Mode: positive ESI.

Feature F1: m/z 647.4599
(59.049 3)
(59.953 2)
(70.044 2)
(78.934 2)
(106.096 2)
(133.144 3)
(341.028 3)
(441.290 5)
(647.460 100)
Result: [M+H]+ of C42H63O3P, probably Irgafos 168, CC(C)(C)c1ccc(OP(Oc2ccc(C(C)(C)C)cc2C(C)(C)C)Oc2ccc(C(C)(C)C)cc2C(C)(C)C)c(C(C)(C)C)c1.

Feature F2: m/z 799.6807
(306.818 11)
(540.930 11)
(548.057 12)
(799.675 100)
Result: Ion formula C49H92NaO6+; adduct and structure open. A better scan would help confirm this.

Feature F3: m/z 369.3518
(81.069 4) = C6H9+
(83.086 4) = C6H11+
(95.085 6) = C7H11+
(97.101 4) = C7H13+
(105.071 4) = C8H9+
(109.101 8) = C8H13+
(111.117 3) = C8H15+
(123.117 3) = C9H15+
(128.144 29)
(135.117 15) = C10H15+
(147.117 20) = C11H15+
(149.132 8) = C11H17+
(161.133 21) = C12H17+
(163.148 4) = C12H19+
(175.147 12)
(196.170 6)
(213.196 12)
(215.181 7) = C16H23+
(233.228 4)
(243.212 5)
(257.226 4) = C19H29+
(259.243 6) = C19H31+
(287.274 4) = C21H35+
(369.351 100) = precursor
Result: Ion formula C27H45+; adduct and structure open.

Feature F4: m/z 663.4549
(439.203 12) = C26H32O4P+
(495.266 100) = C30H40O4P+
(551.329 88) = C34H48O4P+
(607.391 30) = C38H56O4P+
(663.454 5) = precursor
Result: [M+H]+ of C42H63O4P, probably Tris(2,4-di-tert-butylphenyl)phosphate, CC(C)(C)c1ccc(OP(=O)(Oc2ccc(C(C)(C)C)cc2C(C)(C)C)Oc2ccc(C(C)(C)C)cc2C(C)(C)C)c(C(C)(C)C)c1. Likely class: Organic phosphoric acids and derivatives.
Structure candidates for C42H63O4P [M+H]+, most likely first: Tris(2,4-di-tert-butylphenyl)phosphate, CC(C)(C)c1ccc(OP(=O)(Oc2ccc(C(C)(C)C)cc2C(C)(C)C)Oc2ccc(C(C)(C)C)cc2C(C)(C)C)c(C(C)(C)C)c1 0.80 | tris(3,5-ditert-butylphenyl) phosphate, CC(C)(C)c1cc(OP(=O)(Oc2cc(C(C)(C)C)cc(C(C)(C)C)c2)Oc2cc(C(C)(C)C)cc(C(C)(C)C)c2)cc(C(C)(C)C)c1 0.04 | other 0.16

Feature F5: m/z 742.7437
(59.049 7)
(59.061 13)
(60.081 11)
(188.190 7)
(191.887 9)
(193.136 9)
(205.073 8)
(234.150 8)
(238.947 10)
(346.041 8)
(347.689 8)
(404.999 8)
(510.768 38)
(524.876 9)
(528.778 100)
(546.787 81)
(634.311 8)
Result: Small ions: 60.081 C3H10N+, 59.061 C2H7N2+, 59.049 C3H7O+.

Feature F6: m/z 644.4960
(58.008 7)
(85.115 8)
(89.060 91) = C4H9O2+
(133.086 100) = C6H13O3+
(177.113 38) = C8H17O4+
(328.813 9)
(338.159 8)
(346.152 8)
(408.814 9)
(459.277 17)
(477.330 10)
(521.089 8)
(524.356 8)
(533.944 9)
(581.374 9)
Result: Tentative composition C32H70NO11+. This spectrum alone may not be enough to confirm it.
Structure candidates for C32H66O11 [M+NH4]+, most likely first: CCCCCCCCCCCCOCCOCCOCCOCCOCCOCCOCCOCCOCCOCCO 0.36 | other 0.64

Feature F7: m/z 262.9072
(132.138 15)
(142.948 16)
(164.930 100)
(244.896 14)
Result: Reads as inorganic or metal-containing ion.

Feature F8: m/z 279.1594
(149.024 100) = C8H5O3+
Result: Likely formula C16H22O4 ([M+H]+, ion C16H23O4+).
Structure candidates for C16H22O4 [M+H]+, most likely first: Dibutyl phthalate, CCCCOC(=O)c1ccccc1C(=O)OCCCC 0.47 | Octyl hydrogen phthalate, CCCCCCCCOC(=O)c1ccccc1C(=O)O 0.09 | Diisobutyl phthalate, CC(C)COC(=O)c1ccccc1C(=O)OCC(C)C 0.06 | Butyl isobutyl phthalate, CCCCOC(=O)c1ccccc1C(=O)OCC(C)C 0.05 | other 0.33

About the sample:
Species: Homo sapiens
MS platform: Thermo Q Exactive Orbitrap
Extract: butanol-methanol 1:1
Material: prostate cancer cells
Genotype: THEM6 knockout 1 (CRISPR)
Strain: 22Rv1
This injection: condition: 22rv1_T6_KO1; chromatography: Reversed phase; Acquity CSH C18 (100 x 2.1mm, 1.7um)
Project: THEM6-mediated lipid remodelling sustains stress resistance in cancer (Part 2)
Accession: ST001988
